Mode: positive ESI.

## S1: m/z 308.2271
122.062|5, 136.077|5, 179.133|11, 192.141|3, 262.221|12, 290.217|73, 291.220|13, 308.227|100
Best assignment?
Losses from the precursor: H2O to 290.217, CH2O2 to 262.221. Tentative formulas, best first: C15H34NO3S+ (80% of fragment height). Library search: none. RT = 4.2 min

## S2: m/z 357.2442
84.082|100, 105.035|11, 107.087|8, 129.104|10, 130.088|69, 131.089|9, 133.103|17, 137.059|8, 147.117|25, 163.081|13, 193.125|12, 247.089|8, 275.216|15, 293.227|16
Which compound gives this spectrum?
C18H33N2O5+; most likely C18H32N2O5 as [M+H]+. No structure assigned. Likely class: Carboxylic acids and derivatives. A better scan would help confirm this. Confidence 0.85. RT = 4.2 min.
Fragment ions: m/z 193.125 C12H17O2+ | m/z 147.117 C11H15+ | m/z 137.059 C8H9O2+ | m/z 133.103 C10H13+ | m/z 130.088 C6H12NO2+ | m/z 129.104 C6H13N2O+ | m/z 107.087 C8H11+ | m/z 105.035 C7H5O+ | m/z 84.082 C5H10N+

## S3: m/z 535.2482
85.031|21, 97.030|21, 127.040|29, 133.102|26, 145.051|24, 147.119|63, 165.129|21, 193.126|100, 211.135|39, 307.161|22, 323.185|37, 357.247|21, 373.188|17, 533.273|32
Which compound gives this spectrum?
Small ions: 97.030 C5H5O2+. No confident formula. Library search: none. RT = 4.3 min

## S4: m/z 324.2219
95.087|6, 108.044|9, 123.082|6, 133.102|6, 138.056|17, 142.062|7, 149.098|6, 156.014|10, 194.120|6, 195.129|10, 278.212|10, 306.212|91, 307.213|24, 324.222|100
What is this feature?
Losses from the precursor: H2O to 306.212. Small ions: 95.087 C7H11+. Tentative formulas, best first: C15H34NO4S+ (71% of fragment height). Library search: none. RT = 4.3 min

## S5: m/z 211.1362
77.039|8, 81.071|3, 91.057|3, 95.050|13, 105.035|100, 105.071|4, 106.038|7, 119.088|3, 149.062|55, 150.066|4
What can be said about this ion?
C12H19O3+; most likely C12H18O3 as [M+H]+. No structure assigned. Confidence 0.85. RT = 4.3 min.
Fragment ions: m/z 149.062 C9H9O2+ | m/z 105.071 C8H9+ | m/z 105.035 C7H5O+ | m/z 95.050 C6H7O+ | m/z 77.039 C6H5+

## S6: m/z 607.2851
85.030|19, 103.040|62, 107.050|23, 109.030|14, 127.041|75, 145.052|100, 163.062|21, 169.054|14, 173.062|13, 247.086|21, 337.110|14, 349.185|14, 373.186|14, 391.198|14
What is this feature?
C31H43O12+; most likely C31H42O12 as [M+H]+. No structure assigned. Confidence 0.90. RT = 4.4 min.
Possible structures for C31H42O12 [M+H]+ (probability): CC(O)(CC(=O)O)CC(=O)OCC1OC(OC(CCCCc2ccc(O)cc2)CCc2ccc(O)cc2)C(O)C(O)C1O (in silico) (13%) | something else (87%)
Fragment ions: m/z 391.198 C18H31O9+ | m/z 373.186 C18H29O8+ | m/z 337.110 C13H21O10+ | m/z 163.062 C6H11O5+ | m/z 145.052 C6H9O4+ | m/z 127.041 C6H7O3+ | m/z 109.030 C6H5O2+ | m/z 107.050 C7H7O+ | m/z 103.040 C4H7O3+ | m/z 85.030 C4H5O2+

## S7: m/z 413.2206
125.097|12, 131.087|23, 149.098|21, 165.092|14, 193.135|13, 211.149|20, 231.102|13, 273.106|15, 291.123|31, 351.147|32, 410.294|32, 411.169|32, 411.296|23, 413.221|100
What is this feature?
Best ion formula, uncertain: C21H33O8+. A better scan would help confirm this. RT = 4.4 min

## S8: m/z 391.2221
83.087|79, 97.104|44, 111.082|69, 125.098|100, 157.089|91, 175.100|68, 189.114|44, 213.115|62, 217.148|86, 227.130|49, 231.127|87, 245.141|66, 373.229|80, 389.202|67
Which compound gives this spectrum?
Small ions: 83.087 C6H11+. No confident formula. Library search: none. RT = 4.4 min

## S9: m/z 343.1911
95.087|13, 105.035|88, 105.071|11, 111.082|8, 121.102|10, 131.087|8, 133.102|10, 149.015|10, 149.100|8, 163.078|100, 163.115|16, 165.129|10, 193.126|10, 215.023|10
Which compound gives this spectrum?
Small ions: 121.102 C9H13+, 95.087 C7H11+. No confident formula. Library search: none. RT = 4.4 min

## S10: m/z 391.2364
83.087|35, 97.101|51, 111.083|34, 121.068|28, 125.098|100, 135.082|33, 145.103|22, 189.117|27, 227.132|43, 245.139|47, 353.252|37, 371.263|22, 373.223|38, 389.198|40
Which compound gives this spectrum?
Best ion formula, uncertain: C19H35O8+. A better scan would help confirm this. RT = 4.5 min

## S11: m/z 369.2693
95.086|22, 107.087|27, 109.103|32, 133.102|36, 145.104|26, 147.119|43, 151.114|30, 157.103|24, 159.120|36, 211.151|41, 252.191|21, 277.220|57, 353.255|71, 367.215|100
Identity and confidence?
Best ion formula, uncertain: C21H37O5+. A better scan would help confirm this. Much of the strong signal is not assigned to this ion. RT = 4.5 min

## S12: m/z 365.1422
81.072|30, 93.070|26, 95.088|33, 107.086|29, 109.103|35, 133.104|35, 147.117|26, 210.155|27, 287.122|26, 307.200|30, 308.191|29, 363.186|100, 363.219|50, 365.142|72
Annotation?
Small ions: 109.103 C8H13+, 107.086 C8H11+, 95.088 C7H11+. No confident formula. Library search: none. RT = 4.5 min

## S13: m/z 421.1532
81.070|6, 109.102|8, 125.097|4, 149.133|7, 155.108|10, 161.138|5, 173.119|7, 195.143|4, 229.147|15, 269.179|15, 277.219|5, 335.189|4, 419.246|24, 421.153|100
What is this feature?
Best ion formula, uncertain: C19H26NaO9+. A better scan would help confirm this. RT = 4.5 min

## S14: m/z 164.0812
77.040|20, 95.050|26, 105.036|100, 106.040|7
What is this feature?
Best ion formula, uncertain: C10H11O2+. What was isolated is the M+1 isotope of that ion. RT = 4.5 min

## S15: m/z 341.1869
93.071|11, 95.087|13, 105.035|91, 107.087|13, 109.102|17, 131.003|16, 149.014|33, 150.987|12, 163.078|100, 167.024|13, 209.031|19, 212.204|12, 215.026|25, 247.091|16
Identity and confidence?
Small ions: 109.102 C8H13+, 107.087 C8H11+, 95.087 C7H11+, 93.071 C7H9+. No confident formula. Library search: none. RT = 4.5 min

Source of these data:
Organism: Homo sapiens
MS platform: maXis
Study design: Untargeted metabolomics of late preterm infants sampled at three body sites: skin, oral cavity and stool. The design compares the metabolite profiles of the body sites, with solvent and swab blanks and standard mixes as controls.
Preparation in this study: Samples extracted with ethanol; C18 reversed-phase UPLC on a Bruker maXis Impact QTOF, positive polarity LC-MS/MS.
Method: C18 RP-UPLC maXis Impact positive mode
Clinical group: healthy late preterm infant
Material: feces
